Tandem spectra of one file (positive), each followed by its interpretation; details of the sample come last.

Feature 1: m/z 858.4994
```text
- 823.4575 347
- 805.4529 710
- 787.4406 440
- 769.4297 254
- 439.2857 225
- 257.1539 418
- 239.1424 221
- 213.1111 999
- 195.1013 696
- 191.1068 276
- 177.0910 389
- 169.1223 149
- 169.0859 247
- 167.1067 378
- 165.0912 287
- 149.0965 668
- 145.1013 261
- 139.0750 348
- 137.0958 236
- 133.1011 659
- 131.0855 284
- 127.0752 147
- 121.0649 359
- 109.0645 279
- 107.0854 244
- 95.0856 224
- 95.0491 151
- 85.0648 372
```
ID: Low-mass fragments fit 167.1067 C10H15O2+, 165.0912 C10H13O2+, 131.0855 C10H11+, 121.0649 C8H9O+, 85.0648 C5H9O+. It comes off at 657 s.

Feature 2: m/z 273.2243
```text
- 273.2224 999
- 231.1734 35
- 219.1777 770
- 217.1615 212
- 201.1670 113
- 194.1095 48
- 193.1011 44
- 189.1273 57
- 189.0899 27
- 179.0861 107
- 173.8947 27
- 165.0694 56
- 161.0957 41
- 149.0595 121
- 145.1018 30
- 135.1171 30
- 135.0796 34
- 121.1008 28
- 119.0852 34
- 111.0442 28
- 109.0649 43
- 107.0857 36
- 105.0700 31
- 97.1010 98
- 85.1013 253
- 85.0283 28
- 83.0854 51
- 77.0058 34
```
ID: Low-mass fragments fit 97.1010 C7H13+, 85.1013 C6H13+, 83.0854 C6H11+. It comes off at 657 s.

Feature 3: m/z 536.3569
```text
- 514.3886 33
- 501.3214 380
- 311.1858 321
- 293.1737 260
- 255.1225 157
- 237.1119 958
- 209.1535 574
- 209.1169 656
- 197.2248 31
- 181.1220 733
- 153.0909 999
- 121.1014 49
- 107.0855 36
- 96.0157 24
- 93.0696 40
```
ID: Low-mass fragments fit 153.0909 C9H13O2+. It comes off at 659 s.

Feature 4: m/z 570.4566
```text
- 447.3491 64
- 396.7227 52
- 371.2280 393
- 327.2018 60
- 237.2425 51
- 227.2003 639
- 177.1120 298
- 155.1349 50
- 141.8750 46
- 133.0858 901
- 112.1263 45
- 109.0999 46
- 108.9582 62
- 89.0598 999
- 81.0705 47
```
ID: Low-mass fragments fit 89.0598 C4H9O2+. Possible markers: 89.0598 (polyethylene glycol unit). It comes off at 661 s.

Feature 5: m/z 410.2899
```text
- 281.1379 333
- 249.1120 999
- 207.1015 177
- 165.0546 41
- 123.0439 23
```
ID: No confident match or formula. It comes off at 662 s.

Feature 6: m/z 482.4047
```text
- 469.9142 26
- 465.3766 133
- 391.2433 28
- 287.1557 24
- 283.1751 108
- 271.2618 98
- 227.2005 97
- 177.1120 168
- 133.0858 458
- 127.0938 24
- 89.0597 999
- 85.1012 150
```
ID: Low-mass fragments fit 89.0597 C4H9O2+, 85.1012 C6H13+. Possible markers: 89.0597 (polyethylene glycol unit). It comes off at 665 s.

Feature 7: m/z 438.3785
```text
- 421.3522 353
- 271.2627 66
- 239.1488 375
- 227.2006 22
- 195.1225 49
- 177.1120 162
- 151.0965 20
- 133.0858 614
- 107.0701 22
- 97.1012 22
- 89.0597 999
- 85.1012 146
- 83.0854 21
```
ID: Low-mass fragments fit 89.0597 C4H9O2+, 85.1012 C6H13+. Possible markers: 89.0597 (polyethylene glycol unit). It comes off at 666 s.

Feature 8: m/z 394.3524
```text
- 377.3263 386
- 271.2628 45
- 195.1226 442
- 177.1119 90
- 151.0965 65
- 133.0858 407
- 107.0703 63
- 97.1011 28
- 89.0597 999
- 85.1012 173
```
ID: Low-mass fragments fit 151.0965 C6H15O4+, 107.0703 C4H11O3+, 89.0597 C4H9O2+, 85.1012 C6H13+. Possible markers: 89.0597 (polyethylene glycol unit). It comes off at 667 s.

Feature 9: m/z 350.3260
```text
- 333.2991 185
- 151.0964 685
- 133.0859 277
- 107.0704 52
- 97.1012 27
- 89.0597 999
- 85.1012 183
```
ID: Low-mass fragments fit 151.0964 C6H15O4+, 107.0704 C4H11O3+, 89.0597 C4H9O2+, 85.1012 C6H13+. Possible markers: 89.0597 (polyethylene glycol unit). It comes off at 667 s.

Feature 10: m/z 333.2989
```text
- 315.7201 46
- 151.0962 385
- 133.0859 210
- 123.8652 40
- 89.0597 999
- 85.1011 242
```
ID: Low-mass fragments fit 151.0962 C6H15O4+, 89.0597 C4H9O2+, 85.1011 C6H13+. Possible markers: 89.0597 (polyethylene glycol unit). It comes off at 668 s.

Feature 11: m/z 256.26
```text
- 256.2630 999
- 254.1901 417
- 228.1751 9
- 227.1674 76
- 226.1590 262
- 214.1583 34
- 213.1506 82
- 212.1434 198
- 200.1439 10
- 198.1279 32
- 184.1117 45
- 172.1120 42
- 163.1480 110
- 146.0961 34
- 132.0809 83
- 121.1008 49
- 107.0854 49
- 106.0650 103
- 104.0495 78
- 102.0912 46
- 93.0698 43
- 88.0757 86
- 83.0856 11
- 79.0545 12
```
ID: No annotation. It comes off at 668 s.

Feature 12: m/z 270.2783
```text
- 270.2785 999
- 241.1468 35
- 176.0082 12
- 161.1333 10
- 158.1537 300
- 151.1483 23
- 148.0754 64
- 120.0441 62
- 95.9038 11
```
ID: Low-mass fragments fit 158.1537 C9H20NO+. It comes off at 672 s.

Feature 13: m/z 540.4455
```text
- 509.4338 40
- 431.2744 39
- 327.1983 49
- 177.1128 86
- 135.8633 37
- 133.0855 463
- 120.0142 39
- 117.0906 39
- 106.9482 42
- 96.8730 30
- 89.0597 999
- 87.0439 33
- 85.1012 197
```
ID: Low-mass fragments fit 89.0597 C4H9O2+, 85.1012 C6H13+. Possible markers: 89.0597 (polyethylene glycol unit). It comes off at 678 s.

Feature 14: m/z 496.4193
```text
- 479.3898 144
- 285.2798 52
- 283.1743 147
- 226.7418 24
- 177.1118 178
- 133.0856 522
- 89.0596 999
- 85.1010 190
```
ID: Low-mass fragments fit 89.0596 C4H9O2+, 85.1010 C6H13+. Possible markers: 89.0596 (polyethylene glycol unit). It comes off at 678 s.

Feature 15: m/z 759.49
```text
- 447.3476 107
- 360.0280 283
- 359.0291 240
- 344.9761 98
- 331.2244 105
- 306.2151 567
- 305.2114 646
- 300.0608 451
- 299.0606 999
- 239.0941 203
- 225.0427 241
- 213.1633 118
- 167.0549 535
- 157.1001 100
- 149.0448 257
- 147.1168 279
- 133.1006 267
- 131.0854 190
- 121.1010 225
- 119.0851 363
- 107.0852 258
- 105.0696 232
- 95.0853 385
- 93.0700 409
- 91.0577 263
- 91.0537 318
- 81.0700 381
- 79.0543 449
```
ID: Likely siloxane background ion. Confidence 0.95. It comes off at 679 s.

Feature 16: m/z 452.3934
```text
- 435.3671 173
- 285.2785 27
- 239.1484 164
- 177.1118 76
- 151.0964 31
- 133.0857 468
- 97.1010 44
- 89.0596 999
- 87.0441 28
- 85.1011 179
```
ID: Low-mass fragments fit 89.0596 C4H9O2+, 85.1011 C6H13+. Possible markers: 89.0596 (polyethylene glycol unit). It comes off at 679 s.

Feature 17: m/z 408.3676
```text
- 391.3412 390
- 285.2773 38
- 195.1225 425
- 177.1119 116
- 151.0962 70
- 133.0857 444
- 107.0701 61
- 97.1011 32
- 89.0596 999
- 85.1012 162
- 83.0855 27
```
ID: Low-mass fragments fit 151.0962 C6H15O4+, 107.0701 C4H11O3+, 89.0596 C4H9O2+, 85.1012 C6H13+. Possible markers: 89.0596 (polyethylene glycol unit). It comes off at 680 s.

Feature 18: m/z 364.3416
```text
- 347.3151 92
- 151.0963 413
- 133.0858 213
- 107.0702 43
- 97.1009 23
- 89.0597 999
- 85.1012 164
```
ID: Low-mass fragments fit 151.0963 C6H15O4+, 89.0597 C4H9O2+, 85.1012 C6H13+. Possible markers: 89.0597 (polyethylene glycol unit). It comes off at 681 s.

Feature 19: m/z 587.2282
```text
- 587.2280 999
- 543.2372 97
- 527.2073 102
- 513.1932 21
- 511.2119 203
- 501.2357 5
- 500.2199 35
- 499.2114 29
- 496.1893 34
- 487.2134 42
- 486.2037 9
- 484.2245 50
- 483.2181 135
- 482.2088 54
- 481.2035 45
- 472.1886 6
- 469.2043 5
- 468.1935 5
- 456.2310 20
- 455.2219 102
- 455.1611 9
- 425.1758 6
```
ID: Unassigned. It comes off at 684 s.
